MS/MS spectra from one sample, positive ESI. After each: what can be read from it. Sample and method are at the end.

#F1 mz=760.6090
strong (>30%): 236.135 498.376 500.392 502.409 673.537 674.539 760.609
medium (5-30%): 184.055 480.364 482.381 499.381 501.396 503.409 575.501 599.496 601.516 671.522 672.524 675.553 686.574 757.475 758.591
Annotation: Tentative composition C46H82NO7+. This scan alone may not settle the call. It comes off at 8.1 min.

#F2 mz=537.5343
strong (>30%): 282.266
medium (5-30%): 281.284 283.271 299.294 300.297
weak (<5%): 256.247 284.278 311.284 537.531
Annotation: Candidate ion formulas, none certain: C34H69N2O2+ (score 0.08, explains 48%). It comes off at 8.7 min.

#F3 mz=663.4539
strong (>30%): 439.196 495.264 [C30H40O4P+] 551.330 [C34H48O4P+]
medium (5-30%): 440.195 496.263 552.327 607.390 [C38H56O4P+] 608.393 661.528 663.454 [C42H64O4P+ precursor]
weak (<5%): 176.046 333.206 341.201 383.128 497.268 553.330 554.331 609.406 [C38H58O4P+] 661.482
Annotation: [M+H]+ of C42H63O4P, probably Tris(2,4-di-tert-butylphenyl)phosphate, CC(C)(C)c1ccc(OP(=O)(Oc2ccc(C(C)(C)C)cc2C(C)(C)C)Oc2ccc(C(C)(C)C)cc2C(C)(C)C)c(C(C)(C)C)c1. Class: Organic phosphoric acids and derivatives. Confidence 0.82. It comes off at 8.5 min.
Structure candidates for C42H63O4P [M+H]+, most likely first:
Tris(2,4-di-tert-butylphenyl)phosphate, CC(C)(C)c1ccc(OP(=O)(Oc2ccc(C(C)(C)C)cc2C(C)(C)C)Oc2ccc(C(C)(C)C)cc2C(C)(C)C)c(C(C)(C)C)c1 (0.82)
other (0.18)

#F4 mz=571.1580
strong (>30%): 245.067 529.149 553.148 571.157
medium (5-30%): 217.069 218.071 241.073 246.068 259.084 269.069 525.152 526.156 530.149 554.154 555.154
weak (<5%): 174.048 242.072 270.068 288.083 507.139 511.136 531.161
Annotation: Mass differences fit H2O to 553.148, CH2O2 to 525.152. Candidate ion formulas, none certain: C25H27ClF3N4O6+ (score 0.09, explains 90%). It comes off at 5.3 min.

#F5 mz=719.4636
strong (>30%): 575.503 576.507 599.508 600.505 621.484 [C39H66NaO4+] 622.491 [C39H67NaO4+•] 719.463 [C39H69NaO8P+ precursor]
medium (5-30%): 109.074 120.942 130.063 194.085 263.224 306.268 337.262 364.277 [C26H36O+•] 437.194 456.326 460.359 577.507 601.505 623.497 717.446
Annotation: C39H69NaO8P+; most likely C39H69O8P as [M+Na]+. No structure assigned. This scan alone may not settle the call. Confidence 0.78. It comes off at 7.4 min.

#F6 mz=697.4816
strong (>30%): 194.083 599.503 [C39H67O4+] 600.505
medium (5-30%): 81.039 95.056 109.075 158.060 245.210 [C14H29O3+] 263.223 [C14H31O4+] 337.263 338.267 340.277 [C24H36O+•] 364.275 365.279 432.326 456.323 575.502 [C37H67O4+] 597.489 [C39H65O4+] 598.490 601.513 694.563 695.564
Annotation: C39H70O8P+; most likely C39H69O8P as [M+H]+. No structure assigned. Class: Glycerophospholipids. Confidence 0.84. It comes off at 6.6 min.

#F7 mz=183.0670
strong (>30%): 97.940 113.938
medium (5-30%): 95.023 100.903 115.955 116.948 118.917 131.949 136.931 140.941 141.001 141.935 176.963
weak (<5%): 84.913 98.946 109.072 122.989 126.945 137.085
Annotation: Likely inorganic or metal-containing ion. Confidence 0.80. It comes off at 9.9 min.

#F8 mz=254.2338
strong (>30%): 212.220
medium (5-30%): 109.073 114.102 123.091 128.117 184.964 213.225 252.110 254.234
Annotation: By mass alone: 123.091 C7H11N2+, 114.102 C5H12N3+. It comes off at 9.2 min.

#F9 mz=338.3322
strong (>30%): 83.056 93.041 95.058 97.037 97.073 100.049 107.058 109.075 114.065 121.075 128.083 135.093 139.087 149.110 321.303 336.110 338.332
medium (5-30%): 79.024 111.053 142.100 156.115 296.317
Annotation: By mass alone: 121.075 C7H9N2+. It comes off at 6.8 min.

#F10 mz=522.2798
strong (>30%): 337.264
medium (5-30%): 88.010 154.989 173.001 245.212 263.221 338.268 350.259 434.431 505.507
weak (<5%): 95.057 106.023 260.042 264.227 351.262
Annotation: Candidate ion formulas, none certain: C30H40N3O3S+ (score 0.28, explains 74%). It comes off at 4.7 min.

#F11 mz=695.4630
strong (>30%): 575.503 [C35H68NaO4+] 576.507 597.486 [C37H66NaO4+] 598.488
medium (5-30%): 95.056 120.941 133.993 176.049 184.959 239.221 251.084 263.230 432.324 433.237 [C21H38O7P+] 433.322 577.513 599.503 [C37H68NaO4+] 600.538 692.616 693.321 693.473 695.459 [C37H69NaO8P+ precursor]
Annotation: Likely the lipid PA 34:2 (C37H69O8P, [M+Na]+). Confidence 0.87. It comes off at 8.4 min.

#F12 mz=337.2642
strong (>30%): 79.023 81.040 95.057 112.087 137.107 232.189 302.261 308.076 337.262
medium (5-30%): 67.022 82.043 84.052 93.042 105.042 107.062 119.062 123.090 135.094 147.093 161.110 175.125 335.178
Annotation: Tentative composition C21H38OP+. Possibly formed in the source. It comes off at 5.1 min.

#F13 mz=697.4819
strong (>30%): 599.501 [C39H67O4+] 600.508 [C39H68O4+•]
medium (5-30%): 81.039 95.057 109.074 123.091 194.084 245.209 263.224 337.267 340.277 364.276 575.504 [C37H67O4+] 596.477 597.481 601.511 694.456
weak (<5%): 133.078 158.061 319.256 338.266 695.470
Annotation: C39H70O8P+; most likely C39H69O8P as [M+H]+. No structure assigned. Class: Glycerophospholipids. Confidence 0.96. It comes off at 6.0 min.

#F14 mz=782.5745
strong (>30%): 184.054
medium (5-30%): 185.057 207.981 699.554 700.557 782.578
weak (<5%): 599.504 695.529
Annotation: Tentative composition C44H81NO8P+. Another ion of the same compound would help confirm this. Some main peaks are unassigned, so the spectrum may be mixed. It comes off at 7.5 min.

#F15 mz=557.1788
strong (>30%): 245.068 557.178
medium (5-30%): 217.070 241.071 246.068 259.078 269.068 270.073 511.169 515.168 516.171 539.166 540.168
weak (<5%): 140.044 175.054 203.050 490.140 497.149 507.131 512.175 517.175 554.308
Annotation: Mass differences fit H2O to 539.166, C2H2O to 515.168. Candidate ion formulas, none certain: C27H29N2O11+ (score 0.23, explains 80%). It comes off at 5.1 min.

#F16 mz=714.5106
strong (>30%): 575.502 [C37H67O4+] 599.502 600.503 621.485 [C34H70O7P+] 712.611
medium (5-30%): 109.075 120.940 123.090 137.108 236.136 263.225 [C17H29NO+•] 337.259 413.261 474.374 475.377 576.506 577.514 578.514 [C36H68NO4+] 601.507 622.495 [C37H69NO4P+] 675.612 711.596
Annotation: Likely the lipid PE 34:3 (C39H72NO8P, [M+H]+). This scan alone may not settle the call. Confidence 0.81. It comes off at 6.8 min.

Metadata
Instrument: impact HD
Run type: pooled QC
Title: Mount Pisgah Mushrooms 2019 Samples
MassIVE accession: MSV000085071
